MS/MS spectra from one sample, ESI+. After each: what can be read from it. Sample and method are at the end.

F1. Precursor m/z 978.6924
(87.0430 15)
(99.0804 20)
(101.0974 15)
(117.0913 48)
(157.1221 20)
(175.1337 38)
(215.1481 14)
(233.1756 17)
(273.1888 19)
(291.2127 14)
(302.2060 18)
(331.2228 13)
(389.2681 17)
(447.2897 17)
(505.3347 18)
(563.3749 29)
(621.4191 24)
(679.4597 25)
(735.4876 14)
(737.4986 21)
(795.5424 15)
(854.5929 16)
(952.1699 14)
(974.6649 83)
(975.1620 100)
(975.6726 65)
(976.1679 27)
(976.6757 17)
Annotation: Low-mass fragments fit 157.1221 C9H17O2+, 117.0913 C6H13O2+, 99.0804 C6H11O+. Retention 10.0 min.

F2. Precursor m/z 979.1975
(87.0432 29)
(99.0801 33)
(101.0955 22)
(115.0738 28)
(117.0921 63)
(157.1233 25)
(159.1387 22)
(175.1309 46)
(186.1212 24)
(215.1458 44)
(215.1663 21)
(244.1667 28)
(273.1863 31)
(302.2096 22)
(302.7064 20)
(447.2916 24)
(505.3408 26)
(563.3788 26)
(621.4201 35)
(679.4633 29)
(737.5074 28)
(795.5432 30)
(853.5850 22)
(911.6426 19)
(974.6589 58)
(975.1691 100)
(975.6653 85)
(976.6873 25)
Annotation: Low-mass fragments fit 99.0801 C6H11O+, 87.0432 C4H7O2+. Retention 10.0 min.

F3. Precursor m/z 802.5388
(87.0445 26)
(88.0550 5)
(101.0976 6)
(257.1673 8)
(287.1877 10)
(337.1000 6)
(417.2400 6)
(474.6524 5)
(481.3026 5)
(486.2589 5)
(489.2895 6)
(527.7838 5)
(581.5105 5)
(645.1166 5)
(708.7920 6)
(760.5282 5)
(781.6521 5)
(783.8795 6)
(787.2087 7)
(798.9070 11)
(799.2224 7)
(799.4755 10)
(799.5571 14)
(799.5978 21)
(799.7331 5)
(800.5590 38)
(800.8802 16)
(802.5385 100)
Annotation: Precursor loses C2H2O to 760.5282. Low-mass fragments fit 87.0445 C4H7O2+. Retention 10.0 min.

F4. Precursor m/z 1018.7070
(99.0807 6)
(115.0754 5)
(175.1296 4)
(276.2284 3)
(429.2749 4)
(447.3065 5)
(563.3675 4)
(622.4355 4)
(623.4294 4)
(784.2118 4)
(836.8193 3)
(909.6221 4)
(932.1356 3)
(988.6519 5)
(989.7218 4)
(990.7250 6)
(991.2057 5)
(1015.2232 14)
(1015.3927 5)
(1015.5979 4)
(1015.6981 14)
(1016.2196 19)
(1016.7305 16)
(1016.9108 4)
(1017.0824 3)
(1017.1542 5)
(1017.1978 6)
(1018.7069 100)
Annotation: Low-mass fragments fit 115.0754 C6H11O2+, 99.0807 C6H11O+. Retention 10.1 min.

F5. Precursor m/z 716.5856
(135.1196 12)
(136.1231 7)
(147.1211 9)
(149.1340 11)
(203.1402 12)
(215.1597 17)
(229.1600 12)
(231.1741 9) = C16H23O+
(321.2550 13)
(332.2257 7)
(339.2686 22) = C24H35O+
(340.2703 8)
(399.2451 7)
(401.2209 8)
(401.2751 7)
(414.3007 100) = C26H40NO3+
(415.3073 35) = C26H41NO3+•
(415.4402 8)
(416.3011 11) = C22H42NO6+
(429.2586 11)
(431.2778 13) = C26H39O5+
(687.1318 11)
(698.5828 19)
(712.9978 7)
(713.5328 32)
(713.5712 20)
(714.5389 10)
(714.5853 8)
Annotation: C44H78NO6+; most likely C44H77NO6 as [M+H]+. No structure assigned. A better scan would help confirm this. Retention 10.2 min.
Candidates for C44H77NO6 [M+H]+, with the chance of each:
  0.17 CCCCCCCCCCCCCCCCCC(=O)OC1CCC2(C)C(CCC3C2CC(O)C2(C)C(C(C)CCC(=O)NCC(=O)O)CCC32)C1
  0.83 not listed

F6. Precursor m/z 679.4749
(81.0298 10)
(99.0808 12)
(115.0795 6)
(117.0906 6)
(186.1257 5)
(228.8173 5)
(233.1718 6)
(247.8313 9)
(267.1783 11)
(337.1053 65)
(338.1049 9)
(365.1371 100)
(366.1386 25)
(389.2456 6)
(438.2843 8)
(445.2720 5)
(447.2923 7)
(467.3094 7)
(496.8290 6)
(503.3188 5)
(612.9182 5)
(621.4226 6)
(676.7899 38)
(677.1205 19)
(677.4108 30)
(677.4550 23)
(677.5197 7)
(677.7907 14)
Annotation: Low-mass fragments fit 117.0906 C6H13O2+, 99.0808 C6H11O+. Retention 10.2 min.

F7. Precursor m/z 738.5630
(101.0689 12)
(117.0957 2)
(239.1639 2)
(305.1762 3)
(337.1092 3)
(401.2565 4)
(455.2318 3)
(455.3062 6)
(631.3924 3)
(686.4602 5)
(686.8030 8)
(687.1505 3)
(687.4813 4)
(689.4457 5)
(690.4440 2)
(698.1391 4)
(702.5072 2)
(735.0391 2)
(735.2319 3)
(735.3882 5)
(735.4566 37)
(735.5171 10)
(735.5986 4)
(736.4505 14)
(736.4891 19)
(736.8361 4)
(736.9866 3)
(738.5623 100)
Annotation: Composition C44H77NNaO6+; not identified further. Another ion of the same compound would help confirm this. Retention 10.2 min.

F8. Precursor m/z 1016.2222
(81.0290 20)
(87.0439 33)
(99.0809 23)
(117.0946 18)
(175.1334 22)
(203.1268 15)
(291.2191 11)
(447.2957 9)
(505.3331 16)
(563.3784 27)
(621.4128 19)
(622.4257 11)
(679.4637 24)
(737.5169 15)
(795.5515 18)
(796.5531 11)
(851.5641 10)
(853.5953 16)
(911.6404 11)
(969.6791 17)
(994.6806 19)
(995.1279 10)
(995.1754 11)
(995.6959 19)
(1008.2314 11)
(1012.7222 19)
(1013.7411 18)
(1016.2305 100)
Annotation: Low-mass fragments fit 99.0809 C6H11O+, 87.0439 C4H7O2+. Retention 10.2 min.

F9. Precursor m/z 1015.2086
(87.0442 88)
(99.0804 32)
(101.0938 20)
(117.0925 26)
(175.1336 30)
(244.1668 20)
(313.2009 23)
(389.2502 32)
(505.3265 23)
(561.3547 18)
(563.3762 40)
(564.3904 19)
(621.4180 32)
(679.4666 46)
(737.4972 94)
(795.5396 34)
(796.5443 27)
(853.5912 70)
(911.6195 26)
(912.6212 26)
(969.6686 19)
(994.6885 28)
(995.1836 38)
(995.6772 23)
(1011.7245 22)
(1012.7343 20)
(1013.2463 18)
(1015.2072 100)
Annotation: Low-mass fragments fit 99.0804 C6H11O+, 87.0442 C4H7O2+. Retention 10.2 min.

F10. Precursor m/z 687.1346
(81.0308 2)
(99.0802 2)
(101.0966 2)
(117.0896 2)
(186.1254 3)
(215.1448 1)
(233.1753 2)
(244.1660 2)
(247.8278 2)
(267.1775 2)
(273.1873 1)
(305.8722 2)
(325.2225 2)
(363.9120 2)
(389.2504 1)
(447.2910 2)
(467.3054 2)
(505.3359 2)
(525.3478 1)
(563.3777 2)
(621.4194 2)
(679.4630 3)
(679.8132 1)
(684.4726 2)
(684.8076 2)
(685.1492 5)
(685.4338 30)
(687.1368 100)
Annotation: Low-mass fragments fit 101.0966 C6H13O+, 99.0802 C6H11O+. Retention 10.2 min.

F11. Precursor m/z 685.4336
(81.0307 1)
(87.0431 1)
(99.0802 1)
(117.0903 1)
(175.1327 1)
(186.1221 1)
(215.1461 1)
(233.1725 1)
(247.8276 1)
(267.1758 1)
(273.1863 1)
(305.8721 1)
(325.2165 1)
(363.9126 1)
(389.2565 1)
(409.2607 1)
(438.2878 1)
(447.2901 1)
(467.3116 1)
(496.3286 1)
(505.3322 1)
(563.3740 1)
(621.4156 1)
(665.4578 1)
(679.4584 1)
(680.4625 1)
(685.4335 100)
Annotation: Ion formula probably C42H63NaO4P+. Another ion of the same compound would help confirm this. Retention 10.3 min.

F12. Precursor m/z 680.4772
(81.0301 10)
(117.0901 15)
(186.1222 8)
(247.8304 10)
(267.1781 8)
(273.1857 7)
(327.0756 11)
(380.2502 6)
(383.1431 18)
(389.2514 9)
(409.2650 9)
(439.2019 35) = C26H32O4P+
(440.2060 9)
(447.2922 10)
(467.3048 10)
(467.8083 9)
(495.2654 51) = C30H40O4P+
(496.2686 15)
(496.3295 8)
(505.3293 11)
(551.3273 38) = C34H48O4P+
(552.3284 14)
(607.3903 33) = C38H56O4P+
(608.3928 12)
(663.4512 100) = C42H64O4P+
(664.4543 49)
(665.4639 8)
(677.4034 11)
Annotation: Likely Tris(2,4-di-tert-butylphenyl)phosphate, CC(C)(C)c1ccc(OP(=O)(Oc2ccc(C(C)(C)C)cc2C(C)(C)C)Oc2ccc(C(C)(C)C)cc2C(C)(C)C)c(C(C)(C)C)c1 (C42H63O4P, [M+NH4]+). Retention 10.3 min.
Candidates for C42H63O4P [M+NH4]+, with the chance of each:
  0.78 Tris(2,4-di-tert-butylphenyl)phosphate, CC(C)(C)c1ccc(OP(=O)(Oc2ccc(C(C)(C)C)cc2C(C)(C)C)Oc2ccc(C(C)(C)C)cc2C(C)(C)C)c(C(C)(C)C)c1
  0.22 not listed

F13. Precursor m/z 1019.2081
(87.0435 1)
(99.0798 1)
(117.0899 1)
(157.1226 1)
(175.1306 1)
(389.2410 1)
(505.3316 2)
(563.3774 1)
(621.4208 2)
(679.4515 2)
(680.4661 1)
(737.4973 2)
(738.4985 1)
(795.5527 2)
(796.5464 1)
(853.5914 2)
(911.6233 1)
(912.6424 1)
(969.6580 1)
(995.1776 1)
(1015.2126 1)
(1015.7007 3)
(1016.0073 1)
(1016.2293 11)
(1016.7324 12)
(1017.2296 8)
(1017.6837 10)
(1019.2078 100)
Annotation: Low-mass fragments fit 157.1226 C9H17O2+, 87.0435 C4H7O2+. Retention 10.3 min.

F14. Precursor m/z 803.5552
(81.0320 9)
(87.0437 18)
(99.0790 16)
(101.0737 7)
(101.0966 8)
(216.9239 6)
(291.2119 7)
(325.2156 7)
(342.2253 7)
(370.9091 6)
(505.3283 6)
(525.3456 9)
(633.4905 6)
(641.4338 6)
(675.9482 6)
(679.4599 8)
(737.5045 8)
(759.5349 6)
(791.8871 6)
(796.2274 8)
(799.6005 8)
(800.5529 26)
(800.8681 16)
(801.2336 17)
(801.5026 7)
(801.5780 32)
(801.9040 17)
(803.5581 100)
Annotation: Low-mass fragments fit 101.0966 C6H13O+, 87.0437 C4H7O2+. Retention 10.3 min.

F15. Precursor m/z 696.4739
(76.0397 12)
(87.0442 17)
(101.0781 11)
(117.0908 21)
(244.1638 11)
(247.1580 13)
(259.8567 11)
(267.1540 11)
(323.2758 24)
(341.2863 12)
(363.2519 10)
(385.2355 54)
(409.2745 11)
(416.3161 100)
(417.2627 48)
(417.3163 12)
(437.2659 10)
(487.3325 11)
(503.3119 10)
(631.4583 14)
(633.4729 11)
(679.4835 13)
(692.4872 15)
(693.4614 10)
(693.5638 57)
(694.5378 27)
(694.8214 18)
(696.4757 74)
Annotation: Low-mass fragments fit 117.0908 C6H13O2+, 87.0442 C4H7O2+, 76.0397 C2H6NO2+. Retention 10.4 min.

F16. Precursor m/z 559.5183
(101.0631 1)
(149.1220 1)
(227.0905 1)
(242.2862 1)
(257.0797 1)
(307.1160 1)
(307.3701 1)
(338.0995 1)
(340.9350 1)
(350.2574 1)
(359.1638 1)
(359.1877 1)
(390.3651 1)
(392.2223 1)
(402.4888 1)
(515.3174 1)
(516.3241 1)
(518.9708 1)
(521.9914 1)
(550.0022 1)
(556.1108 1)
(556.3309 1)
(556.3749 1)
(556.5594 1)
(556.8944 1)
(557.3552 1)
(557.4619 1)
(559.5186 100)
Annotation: Composition C34H68N2NaO2+; not identified further. Another ion of the same compound would help confirm this. Retention 10.4 min.

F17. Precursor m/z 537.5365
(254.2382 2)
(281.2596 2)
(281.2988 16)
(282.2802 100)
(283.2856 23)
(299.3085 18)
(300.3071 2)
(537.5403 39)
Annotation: Composition C34H69N2O2+; not identified further. A better scan would help confirm this. Retention 10.4 min.

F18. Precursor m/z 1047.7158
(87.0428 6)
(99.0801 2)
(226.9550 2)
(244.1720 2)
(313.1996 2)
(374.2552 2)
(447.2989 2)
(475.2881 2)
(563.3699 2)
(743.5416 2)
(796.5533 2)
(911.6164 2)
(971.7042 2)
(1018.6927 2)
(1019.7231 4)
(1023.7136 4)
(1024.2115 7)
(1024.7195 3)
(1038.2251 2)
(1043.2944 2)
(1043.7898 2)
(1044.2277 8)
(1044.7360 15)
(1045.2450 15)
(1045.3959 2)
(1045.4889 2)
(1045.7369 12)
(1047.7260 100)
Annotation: Precursor loses CO to 1019.7231. Low-mass fragments fit 99.0801 C6H11O+. Retention 10.4 min.

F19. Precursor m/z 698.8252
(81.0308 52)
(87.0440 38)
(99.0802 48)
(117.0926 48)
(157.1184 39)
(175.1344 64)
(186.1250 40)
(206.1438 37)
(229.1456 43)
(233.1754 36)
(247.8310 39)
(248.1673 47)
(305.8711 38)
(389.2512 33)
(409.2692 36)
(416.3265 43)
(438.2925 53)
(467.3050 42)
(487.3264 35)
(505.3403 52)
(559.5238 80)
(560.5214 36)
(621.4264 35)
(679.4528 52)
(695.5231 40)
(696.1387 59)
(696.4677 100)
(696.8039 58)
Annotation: Low-mass fragments fit 99.0802 C6H11O+, 87.0440 C4H7O2+. Retention 10.5 min.

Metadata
Species: Homo sapiens
Instrument: maXis
Preparation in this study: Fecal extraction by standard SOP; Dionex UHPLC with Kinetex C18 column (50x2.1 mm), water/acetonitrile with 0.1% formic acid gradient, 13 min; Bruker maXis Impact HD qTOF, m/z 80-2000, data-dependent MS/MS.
Run details: material: feces
Data set: Danone fermentation study
